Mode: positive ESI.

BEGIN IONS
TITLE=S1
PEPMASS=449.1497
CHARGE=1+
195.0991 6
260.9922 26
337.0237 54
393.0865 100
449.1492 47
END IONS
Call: Neutral losses: C4H8 to 393.0865. Candidate ion formulas, none certain: C20H25N4O6S+ (score 0.16, explains 95%). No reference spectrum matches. RT 2.9 min.

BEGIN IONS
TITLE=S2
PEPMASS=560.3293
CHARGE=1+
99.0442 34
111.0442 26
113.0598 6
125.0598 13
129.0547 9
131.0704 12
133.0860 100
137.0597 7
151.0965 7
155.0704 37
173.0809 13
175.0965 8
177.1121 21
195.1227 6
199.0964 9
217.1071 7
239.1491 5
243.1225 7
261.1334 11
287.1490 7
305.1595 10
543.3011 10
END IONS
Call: C24H50NO13+; most likely C24H46O13 as [M+NH4]+. No structure assigned. (p = 0.81). RT 3.0 min.

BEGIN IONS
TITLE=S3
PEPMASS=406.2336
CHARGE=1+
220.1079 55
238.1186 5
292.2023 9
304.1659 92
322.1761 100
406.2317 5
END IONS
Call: Candidate ion formulas, none certain: C21H32N3O5+ (score 0.31, explains 97%); C17H38NNaO6P+ (score 0.18, explains 100%). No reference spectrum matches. RT 2.8 min.

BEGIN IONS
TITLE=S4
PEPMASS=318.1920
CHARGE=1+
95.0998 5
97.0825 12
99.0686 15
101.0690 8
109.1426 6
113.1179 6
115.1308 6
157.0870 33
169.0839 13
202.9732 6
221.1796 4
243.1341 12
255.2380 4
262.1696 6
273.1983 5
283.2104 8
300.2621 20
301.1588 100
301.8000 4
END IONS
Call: Composition C15H28NO6+; not identified further. A better scan would help confirm this. Much of the strong signal is not assigned to this ion. RT 2.9 min.

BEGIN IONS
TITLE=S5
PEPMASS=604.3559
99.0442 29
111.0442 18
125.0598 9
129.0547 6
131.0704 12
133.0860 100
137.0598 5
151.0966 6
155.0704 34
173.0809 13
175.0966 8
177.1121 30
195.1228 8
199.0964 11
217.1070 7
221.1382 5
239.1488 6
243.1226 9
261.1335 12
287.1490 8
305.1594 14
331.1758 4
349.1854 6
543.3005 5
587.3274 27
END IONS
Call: Neutral losses: NH3 to 587.3274. Peaks explained: 177.1121 C8H17O4+, 155.0704 C8H11O3+, 133.0860 C6H13O3+, 99.0442 C5H7O2+. C26H54NO14+; most likely C26H50O14 as [M+NH4]+. No structure assigned. (p = 0.78). RT 3.0 min.

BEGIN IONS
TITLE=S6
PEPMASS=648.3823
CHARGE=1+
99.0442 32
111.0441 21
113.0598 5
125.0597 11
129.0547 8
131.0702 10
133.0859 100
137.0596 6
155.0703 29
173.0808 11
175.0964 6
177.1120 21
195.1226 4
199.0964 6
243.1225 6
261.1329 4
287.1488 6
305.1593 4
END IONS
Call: Assigned ions: 155.0703 C8H11O3+, 133.0859 C6H13O3+, 111.0441 C6H7O2+, 99.0442 C5H7O2+. C28H58NO15+; most likely C28H54O15 as [M+NH4]+. No structure assigned. (p = 0.78). RT 3.0 min.

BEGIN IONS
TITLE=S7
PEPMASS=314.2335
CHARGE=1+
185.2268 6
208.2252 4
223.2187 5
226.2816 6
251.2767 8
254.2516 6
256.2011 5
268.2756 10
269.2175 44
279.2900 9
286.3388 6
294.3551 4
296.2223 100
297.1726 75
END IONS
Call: Neutral losses: H2O to 296.2223. Main product ions: 296.2223 C17H30NO3+, 185.2268 C13H29+. Best ion formula, uncertain: C17H32NO4+. RT 2.8 min.

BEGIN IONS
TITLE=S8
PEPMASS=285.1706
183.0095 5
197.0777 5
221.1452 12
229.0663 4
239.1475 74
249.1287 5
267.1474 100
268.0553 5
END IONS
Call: Composition C15H25O5+; not identified further. A better scan would help confirm this. Much of the strong signal is not assigned to this ion. RT 2.8 min.

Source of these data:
Organism or sample type: Homo sapiens
Mass spectrometer: LTQ Orbitrap Velos
Study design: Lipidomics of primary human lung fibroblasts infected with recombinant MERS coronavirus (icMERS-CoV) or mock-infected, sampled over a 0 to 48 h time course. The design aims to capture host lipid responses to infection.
Sample metadata: material: primary lung fibroblasts; time: 12 h; method: lipidomics LC-MS/MS, HSST3 column, positive mode; treatment: mock infection (control)
Project: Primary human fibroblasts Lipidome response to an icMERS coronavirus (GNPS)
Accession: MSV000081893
